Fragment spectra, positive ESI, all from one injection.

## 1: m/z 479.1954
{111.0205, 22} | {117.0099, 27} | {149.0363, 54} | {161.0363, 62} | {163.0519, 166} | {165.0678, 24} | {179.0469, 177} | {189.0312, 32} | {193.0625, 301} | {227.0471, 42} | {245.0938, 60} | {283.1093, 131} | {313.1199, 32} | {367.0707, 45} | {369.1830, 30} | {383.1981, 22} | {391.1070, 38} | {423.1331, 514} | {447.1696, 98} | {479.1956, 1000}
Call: Mass differences fit CH4O to 447.1696, C4H8 to 423.1331. Best ion formula, uncertain: C21H37O8P2+. Estimated probability 0.58. It comes off at 6.1 min.

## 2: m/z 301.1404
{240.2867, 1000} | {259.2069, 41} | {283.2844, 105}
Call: Composition C16H22NaO4+; not identified further. This ion alone may not settle the call. It comes off at 6.2 min.

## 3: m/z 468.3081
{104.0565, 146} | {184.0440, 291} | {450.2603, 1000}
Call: Best ion formula, uncertain: C22H47NO7P+. Much of the strong signal is not assigned to this ion. It comes off at 6.2 min.

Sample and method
Sample origin: Homo sapiens
MS platform: LTQ Velos ETD
Material: blood plasma
Clinical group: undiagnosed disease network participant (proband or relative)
Method: LC-MS/MS lipidomics positive mode
Project: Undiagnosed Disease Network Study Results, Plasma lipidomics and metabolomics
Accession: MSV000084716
